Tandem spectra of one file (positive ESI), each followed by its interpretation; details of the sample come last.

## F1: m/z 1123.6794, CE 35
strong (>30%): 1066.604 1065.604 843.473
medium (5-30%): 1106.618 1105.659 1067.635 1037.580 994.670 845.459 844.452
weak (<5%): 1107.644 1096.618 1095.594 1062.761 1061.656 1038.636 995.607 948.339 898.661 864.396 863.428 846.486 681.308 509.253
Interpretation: Tentatively Aureobasidin A, CCC(C)C1NC(=O)C2CCCN2C(=O)C(Cc2ccccc2)N(C)C(=O)C(Cc2ccccc2)NC(=O)C(C(C)C)N(C)C(=O)C(C(C)CC)OC(=O)C(C(C)(C)O)N(C)C(=O)C(CC(C)C)NC(=O)C(C(C)C)N(C)C1=O or a related isomer (C60H92N8O11, [M+Na]+). A better scan would help confirm this. Retention time: 3330 s.
Assigned peaks: m/z 1065.604 C56H82N8NaO11+ (loss of C4H10) | m/z 1105.659 C60H90N8NaO10+ (loss of H2O)
Chance of each structure for C60H92N8O11 [M+Na]+: Aureobasidin A, CCC(C)C1NC(=O)C2CCCN2C(=O)C(Cc2ccccc2)N(C)C(=O)C(Cc2ccccc2)NC(=O)C(C(C)C)N(C)C(=O)C(C(C)CC)OC(=O)C(C(C)(C)O)N(C)C(=O)C(CC(C)C)NC(=O)C(C(C)C)N(C)C1=O (14%) | none of these (86%)

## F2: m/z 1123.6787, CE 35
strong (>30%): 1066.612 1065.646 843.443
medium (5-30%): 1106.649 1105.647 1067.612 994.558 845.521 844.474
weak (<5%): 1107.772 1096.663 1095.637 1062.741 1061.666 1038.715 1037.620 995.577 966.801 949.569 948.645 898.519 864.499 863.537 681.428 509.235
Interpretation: Best ion formula, uncertain: C60H92N8NaO11+. A better scan would help confirm this. Retention time: 3336 s.
Assigned peaks: m/z 1066.612 C57H85N7NaO11+ (loss of C3H7N) | m/z 1106.649 C60H89N7NaO11+ (loss of NH3)

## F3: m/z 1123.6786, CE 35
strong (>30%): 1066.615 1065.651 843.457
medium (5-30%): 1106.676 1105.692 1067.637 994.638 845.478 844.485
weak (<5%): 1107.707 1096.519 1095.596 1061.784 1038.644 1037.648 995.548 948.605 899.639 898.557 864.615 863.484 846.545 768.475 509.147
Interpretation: Best ion formula, uncertain: C60H92N8NaO11+. A better scan would help confirm this. Retention time: 3340 s.
Assigned peaks: m/z 1066.615 C57H85N7NaO11+ (loss of C3H7N)

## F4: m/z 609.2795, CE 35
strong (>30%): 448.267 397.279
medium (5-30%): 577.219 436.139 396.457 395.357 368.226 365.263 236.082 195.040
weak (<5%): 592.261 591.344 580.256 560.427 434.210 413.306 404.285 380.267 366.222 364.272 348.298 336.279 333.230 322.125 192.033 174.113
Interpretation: Best ion formula, uncertain: C33H41N2O9+. A better scan would help confirm this. Retention time: 3330 s.

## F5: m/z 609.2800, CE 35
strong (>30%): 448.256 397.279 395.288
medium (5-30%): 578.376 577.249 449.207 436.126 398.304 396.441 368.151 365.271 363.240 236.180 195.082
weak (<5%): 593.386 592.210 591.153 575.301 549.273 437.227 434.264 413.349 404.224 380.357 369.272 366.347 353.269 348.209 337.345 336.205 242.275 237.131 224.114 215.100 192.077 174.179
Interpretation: Best ion formula, uncertain: C33H41N2O9+. A better scan would help confirm this. Retention time: 3338 s.

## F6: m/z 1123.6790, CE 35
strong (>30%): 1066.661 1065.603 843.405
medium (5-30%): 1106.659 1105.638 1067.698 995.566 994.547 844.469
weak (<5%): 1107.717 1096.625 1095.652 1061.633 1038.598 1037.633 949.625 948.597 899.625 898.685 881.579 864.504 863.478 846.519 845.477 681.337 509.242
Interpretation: Tentatively Aureobasidin A, CCC(C)C1NC(=O)C2CCCN2C(=O)C(Cc2ccccc2)N(C)C(=O)C(Cc2ccccc2)NC(=O)C(C(C)C)N(C)C(=O)C(C(C)CC)OC(=O)C(C(C)(C)O)N(C)C(=O)C(CC(C)C)NC(=O)C(C(C)C)N(C)C1=O or a related isomer (C60H92N8O11, [M+Na]+). A better scan would help confirm this. Retention time: 3333 s.
Assigned peaks: m/z 994.547 C54H77N5NaO11+ | m/z 1065.603 C56H82N8NaO11+ (loss of C4H10) | m/z 1106.659 C60H89N7NaO11+ (loss of NH3)
Chance of each structure for C60H92N8O11 [M+Na]+: Aureobasidin A, CCC(C)C1NC(=O)C2CCCN2C(=O)C(Cc2ccccc2)N(C)C(=O)C(Cc2ccccc2)NC(=O)C(C(C)C)N(C)C(=O)C(C(C)CC)OC(=O)C(C(C)(C)O)N(C)C(=O)C(CC(C)C)NC(=O)C(C(C)C)N(C)C1=O (14%) | none of these (86%)

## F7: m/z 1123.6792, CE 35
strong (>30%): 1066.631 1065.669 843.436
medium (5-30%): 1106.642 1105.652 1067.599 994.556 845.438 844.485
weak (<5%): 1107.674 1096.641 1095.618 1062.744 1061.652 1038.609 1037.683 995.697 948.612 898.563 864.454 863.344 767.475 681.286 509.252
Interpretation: Tentatively Aureobasidin A, CCC(C)C1NC(=O)C2CCCN2C(=O)C(Cc2ccccc2)N(C)C(=O)C(Cc2ccccc2)NC(=O)C(C(C)C)N(C)C(=O)C(C(C)CC)OC(=O)C(C(C)(C)O)N(C)C(=O)C(CC(C)C)NC(=O)C(C(C)C)N(C)C1=O or a related isomer (C60H92N8O11, [M+Na]+). A better scan would help confirm this. Retention time: 3334 s.
Chance of each structure for C60H92N8O11 [M+Na]+: Aureobasidin A, CCC(C)C1NC(=O)C2CCCN2C(=O)C(Cc2ccccc2)N(C)C(=O)C(Cc2ccccc2)NC(=O)C(C(C)C)N(C)C(=O)C(C(C)CC)OC(=O)C(C(C)(C)O)N(C)C(=O)C(CC(C)C)NC(=O)C(C(C)C)N(C)C1=O (14%) | none of these (86%)

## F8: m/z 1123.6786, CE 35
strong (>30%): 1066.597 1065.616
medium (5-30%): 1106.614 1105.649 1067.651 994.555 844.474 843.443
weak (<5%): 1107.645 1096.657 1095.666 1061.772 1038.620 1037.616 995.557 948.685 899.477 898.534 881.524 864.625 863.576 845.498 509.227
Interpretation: Tentatively Aureobasidin A, CCC(C)C1NC(=O)C2CCCN2C(=O)C(Cc2ccccc2)N(C)C(=O)C(Cc2ccccc2)NC(=O)C(C(C)C)N(C)C(=O)C(C(C)CC)OC(=O)C(C(C)(C)O)N(C)C(=O)C(CC(C)C)NC(=O)C(C(C)C)N(C)C1=O or a related isomer (C60H92N8O11, [M+Na]+). A better scan would help confirm this. Retention time: 3339 s.
Assigned peaks: m/z 1065.616 C58H86N6NaO11+ (loss of C2H6N2)
Chance of each structure for C60H92N8O11 [M+Na]+: Aureobasidin A, CCC(C)C1NC(=O)C2CCCN2C(=O)C(Cc2ccccc2)N(C)C(=O)C(Cc2ccccc2)NC(=O)C(C(C)C)N(C)C(=O)C(C(C)CC)OC(=O)C(C(C)(C)O)N(C)C(=O)C(CC(C)C)NC(=O)C(C(C)C)N(C)C1=O (14%) | none of these (86%)

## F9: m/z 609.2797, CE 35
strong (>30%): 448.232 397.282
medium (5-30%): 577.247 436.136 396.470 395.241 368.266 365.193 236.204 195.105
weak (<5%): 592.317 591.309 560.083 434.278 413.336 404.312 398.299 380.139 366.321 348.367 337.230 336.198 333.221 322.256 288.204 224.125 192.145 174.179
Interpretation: Best ion formula, uncertain: C33H41N2O9+. A better scan would help confirm this. Retention time: 3332 s.

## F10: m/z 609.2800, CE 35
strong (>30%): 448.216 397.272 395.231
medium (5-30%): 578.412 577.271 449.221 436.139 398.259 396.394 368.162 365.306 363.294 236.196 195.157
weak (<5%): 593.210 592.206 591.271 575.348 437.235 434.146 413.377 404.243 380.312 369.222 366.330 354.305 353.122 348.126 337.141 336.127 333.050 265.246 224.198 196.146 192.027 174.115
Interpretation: [M+H]+ of C33H40N2O9; best candidate, uncertain: Reserpine, COC(=O)C1C2CC3c4[nH]c5cc(OC)ccc5c4CCN3CC2CC(OC(=O)c2cc(OC)c(OC)c(OC)c2)C1OC. A better scan would help confirm this. Retention time: 3336 s.
Assigned peaks: m/z 436.139 C24H22NO7+
Chance of each structure for C33H40N2O9 [M+H]+: Reserpine, COC(=O)C1C2CC3c4[nH]c5cc(OC)ccc5c4CCN3CC2CC(OC(=O)c2cc(OC)c(OC)c(OC)c2)C1OC (57%) | Methoserpidine, COC(=O)C1C2CC3c4[nH]c5ccc(OC)cc5c4CCN3CC2CC(OC(=O)c2cc(OC)c(OC)c(OC)c2)C1OC (10%) | none of these (33%)

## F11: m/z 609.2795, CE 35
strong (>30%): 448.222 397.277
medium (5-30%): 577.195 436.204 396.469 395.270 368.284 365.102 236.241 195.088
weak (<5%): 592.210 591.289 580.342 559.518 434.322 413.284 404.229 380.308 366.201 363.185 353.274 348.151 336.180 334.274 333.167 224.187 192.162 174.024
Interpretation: [M+H]+ of C33H40N2O9; best candidate, uncertain: Reserpine, COC(=O)C1C2CC3c4[nH]c5cc(OC)ccc5c4CCN3CC2CC(OC(=O)c2cc(OC)c(OC)c(OC)c2)C1OC. A better scan would help confirm this. Retention time: 3335 s.
Assigned peaks: m/z 195.088 C7H15O6+ | m/z 365.102 C21H17O6+
Chance of each structure for C33H40N2O9 [M+H]+: Reserpine, COC(=O)C1C2CC3c4[nH]c5cc(OC)ccc5c4CCN3CC2CC(OC(=O)c2cc(OC)c(OC)c(OC)c2)C1OC (50%) | Methoserpidine, COC(=O)C1C2CC3c4[nH]c5ccc(OC)cc5c4CCN3CC2CC(OC(=O)c2cc(OC)c(OC)c(OC)c2)C1OC (15%) | none of these (35%)

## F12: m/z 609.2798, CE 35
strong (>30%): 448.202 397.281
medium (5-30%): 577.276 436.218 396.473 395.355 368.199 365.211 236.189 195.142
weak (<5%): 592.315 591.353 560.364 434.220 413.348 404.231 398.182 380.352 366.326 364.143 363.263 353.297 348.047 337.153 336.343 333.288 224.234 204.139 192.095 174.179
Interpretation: Best ion formula, uncertain: C33H41N2O9+. A better scan would help confirm this. Retention time: 3333 s.

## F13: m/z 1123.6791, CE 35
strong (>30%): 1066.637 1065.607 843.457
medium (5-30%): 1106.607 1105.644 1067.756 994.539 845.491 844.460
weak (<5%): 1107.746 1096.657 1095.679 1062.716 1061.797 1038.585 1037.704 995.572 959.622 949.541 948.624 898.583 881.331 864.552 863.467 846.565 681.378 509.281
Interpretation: Tentatively Aureobasidin A, CCC(C)C1NC(=O)C2CCCN2C(=O)C(Cc2ccccc2)N(C)C(=O)C(Cc2ccccc2)NC(=O)C(C(C)C)N(C)C(=O)C(C(C)CC)OC(=O)C(C(C)(C)O)N(C)C(=O)C(CC(C)C)NC(=O)C(C(C)C)N(C)C1=O or a related isomer (C60H92N8O11, [M+Na]+). A better scan would help confirm this. Retention time: 3331 s.
Assigned peaks: m/z 1065.607 C56H82N8NaO11+ (loss of C4H10) | m/z 1066.637 C59H89N5NaO11+ (loss of CH3N3)
Chance of each structure for C60H92N8O11 [M+Na]+: Aureobasidin A, CCC(C)C1NC(=O)C2CCCN2C(=O)C(Cc2ccccc2)N(C)C(=O)C(Cc2ccccc2)NC(=O)C(C(C)C)N(C)C(=O)C(C(C)CC)OC(=O)C(C(C)(C)O)N(C)C(=O)C(CC(C)C)NC(=O)C(C(C)C)N(C)C1=O (14%) | none of these (86%)

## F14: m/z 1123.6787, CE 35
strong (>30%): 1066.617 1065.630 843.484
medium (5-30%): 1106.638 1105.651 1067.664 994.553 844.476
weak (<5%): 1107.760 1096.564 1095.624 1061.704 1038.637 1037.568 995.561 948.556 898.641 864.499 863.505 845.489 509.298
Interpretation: Tentatively Aureobasidin A, CCC(C)C1NC(=O)C2CCCN2C(=O)C(Cc2ccccc2)N(C)C(=O)C(Cc2ccccc2)NC(=O)C(C(C)C)N(C)C(=O)C(C(C)CC)OC(=O)C(C(C)(C)O)N(C)C(=O)C(CC(C)C)NC(=O)C(C(C)C)N(C)C1=O or a related isomer (C60H92N8O11, [M+Na]+). Retention time: 3337 s.
Assigned peaks: m/z 1066.617 C57H85N7NaO11+ (loss of C3H7N)
Chance of each structure for C60H92N8O11 [M+Na]+: Aureobasidin A, CCC(C)C1NC(=O)C2CCCN2C(=O)C(Cc2ccccc2)N(C)C(=O)C(Cc2ccccc2)NC(=O)C(C(C)C)N(C)C(=O)C(C(C)CC)OC(=O)C(C(C)(C)O)N(C)C(=O)C(CC(C)C)NC(=O)C(C(C)C)N(C)C1=O (10%) | none of these (90%)

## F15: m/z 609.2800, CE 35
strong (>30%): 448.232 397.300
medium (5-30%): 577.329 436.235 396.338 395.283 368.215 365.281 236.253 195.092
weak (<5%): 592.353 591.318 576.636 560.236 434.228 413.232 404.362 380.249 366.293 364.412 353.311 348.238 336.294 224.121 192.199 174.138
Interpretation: Best ion formula, uncertain: C33H41N2O9+. A better scan would help confirm this. Retention time: 3340 s.

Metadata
Organism listed for the study: Cucurbita maxima
Acquired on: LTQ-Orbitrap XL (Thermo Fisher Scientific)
Sample: treatment: boiled; organism: Cucurbita maxima; tissue: fruit
Dataset: LC-MS analysis of boiled squash
